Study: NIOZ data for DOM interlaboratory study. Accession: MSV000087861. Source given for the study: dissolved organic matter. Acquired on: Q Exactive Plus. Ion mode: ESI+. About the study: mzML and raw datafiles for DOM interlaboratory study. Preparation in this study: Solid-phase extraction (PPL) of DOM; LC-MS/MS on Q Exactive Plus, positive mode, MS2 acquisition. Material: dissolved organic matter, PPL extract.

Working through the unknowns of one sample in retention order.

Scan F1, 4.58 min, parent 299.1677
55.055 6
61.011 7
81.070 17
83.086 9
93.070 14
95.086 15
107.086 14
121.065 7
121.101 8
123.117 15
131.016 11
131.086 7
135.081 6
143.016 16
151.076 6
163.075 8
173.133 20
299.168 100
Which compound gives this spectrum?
Formula candidates: C16H27O3S+ 0.86. Assuming C16H27O3S+: assigned ions: 173.133 C13H17+, 163.075 C10H11O2+, 151.076 C9H11O2+, 143.016 C6H7O2S+, 135.081 C9H11O+, 131.086 C10H11+, 131.016 C5H7O2S+, 123.117 C9H15+, 121.101 C9H13+, 121.065 C8H9O+, 107.086 C8H11+, 95.086 C7H11+, 93.070 C7H9+, 83.086 C6H11+, 81.070 C6H9+, 61.011 C2H5S+, 55.055 C4H7+.

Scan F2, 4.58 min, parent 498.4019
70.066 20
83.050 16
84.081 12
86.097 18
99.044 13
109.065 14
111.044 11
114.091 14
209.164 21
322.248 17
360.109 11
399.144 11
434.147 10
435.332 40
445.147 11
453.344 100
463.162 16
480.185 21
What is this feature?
Small ions: 114.091 C6H12NO+, 109.065 C7H9O+, 99.044 C5H7O2+, 86.097 C5H12N+, 84.081 C5H10N+, 83.050 C5H7O+, 70.066 C4H8N+. Commonly read as 86.097 (leucine or isoleucine immonium), 70.066 (proline immonium), though other structures fit.

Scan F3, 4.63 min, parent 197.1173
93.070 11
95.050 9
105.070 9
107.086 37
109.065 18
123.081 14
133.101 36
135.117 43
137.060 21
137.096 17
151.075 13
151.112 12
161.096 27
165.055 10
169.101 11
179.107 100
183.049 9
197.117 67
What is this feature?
Likely Loliolide, CC1(C)CC(O)CC2(C)OC(=O)C=C12 (C11H16O3, [M+H]+). Class: Benzofurans.
Peaks: 197.117: precursor; 179.107: C11H15O2+ (H2O lost); 161.096: C11H13O+ (2 H2O lost); 151.112: C10H15O+ (CH2O2 lost); 151.075: C9H11O2+ (C2H6O lost); 137.096: C9H13O+ (C2H4O2 lost); 137.060: C8H9O2+ (C3H8O lost); 135.117: C10H15+ (CH2O3 lost); 133.101: C10H13+ (CH2O2 + H2O lost); 123.081: C8H11O+ (C3H6O2 lost); 109.065: C7H9O+ (C4H8O2 lost); 107.086: C8H11+ (C3H6O3 lost); 105.070: C8H9+ (C3H8O3 lost); 95.050: C6H7O+; 93.070: C7H9+
Ranked candidates for C11H16O3 [M+H]+: Loliolide, CC1(C)CC(O)CC2(C)OC(=O)C=C12, p=0.70; not listed, p=0.30

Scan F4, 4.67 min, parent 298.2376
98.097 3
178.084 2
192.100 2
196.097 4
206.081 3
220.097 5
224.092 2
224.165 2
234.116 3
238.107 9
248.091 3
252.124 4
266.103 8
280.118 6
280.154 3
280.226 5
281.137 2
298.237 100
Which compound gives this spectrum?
Best ion formula, uncertain: C17H32NO3+. This spectrum alone may not be enough to confirm it.

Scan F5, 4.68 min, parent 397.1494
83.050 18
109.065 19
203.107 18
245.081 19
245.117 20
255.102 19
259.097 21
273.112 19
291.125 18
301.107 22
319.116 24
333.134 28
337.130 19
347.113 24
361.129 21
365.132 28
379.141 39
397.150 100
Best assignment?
Ion C19H25O9+, likely [M+H]+ of C19H24O9; structure open.
Peaks: 397.150: precursor; 379.141: C19H23O8+ (H2O lost); 361.129: C19H21O7+ (2 H2O lost); 347.113: C18H19O7+ (CH6O2 lost); 333.134: C18H21O6+ (CH2O2 + H2O lost); 259.097: C15H15O4+; 255.102: C16H15O3+; 245.117: C15H17O3+; 245.081: C14H13O4+; 203.107: C13H15O2+; 109.065: C7H9O+; 83.050: C5H7O+

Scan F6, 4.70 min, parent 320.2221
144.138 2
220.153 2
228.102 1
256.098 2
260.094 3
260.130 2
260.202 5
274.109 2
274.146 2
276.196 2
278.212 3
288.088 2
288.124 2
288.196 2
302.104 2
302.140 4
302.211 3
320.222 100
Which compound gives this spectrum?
Ion C19H30NO3+, likely [M+H]+ of C19H29NO3; structure open.

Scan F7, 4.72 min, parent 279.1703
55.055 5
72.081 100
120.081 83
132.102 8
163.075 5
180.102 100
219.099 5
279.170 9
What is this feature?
[M+H]+ of C15H22N2O3; a weak lead is COC(=O)C(Cc1ccccc1)NC(=O)C(N)C(C)C or something close to it. Class: Carboxylic acids and derivatives.
Peaks: 279.170: precursor; 180.102: C10H14NO2+ (C5H9NO lost); 163.075: C10H11O2+; 132.102: C6H14NO2+; 120.081: C8H10N+; 72.081: C4H10N+; 55.055: C4H7+
Ranked candidates for C15H22N2O3 [M+H]+: COC(=O)C(Cc1ccccc1)NC(=O)C(N)C(C)C, p=0.58; methyl 2-(2-aminopentanoylamino)-3-phenylpropanoate, CCCC(N)C(=O)NC(Cc1ccccc1)C(=O)OC, p=0.08; not listed, p=0.34

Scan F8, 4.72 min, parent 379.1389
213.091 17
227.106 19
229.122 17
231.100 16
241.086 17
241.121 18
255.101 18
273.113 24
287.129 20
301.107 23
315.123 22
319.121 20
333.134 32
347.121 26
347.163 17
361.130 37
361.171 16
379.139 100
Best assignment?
Ion C19H23O8+, likely [M+H]+ of C19H22O8; structure open.
Peaks: 379.139: precursor; 333.134: C18H21O6+ (CH2O2 lost); 315.123: C18H19O5+ (CH2O2 + H2O lost); 301.107: C17H17O5+ (C2H6O3 lost); 287.129: C17H19O4+ (C2H4O4 lost); 273.113: C16H17O4+; 241.086: C15H13O3+; 213.091: C14H13O2+
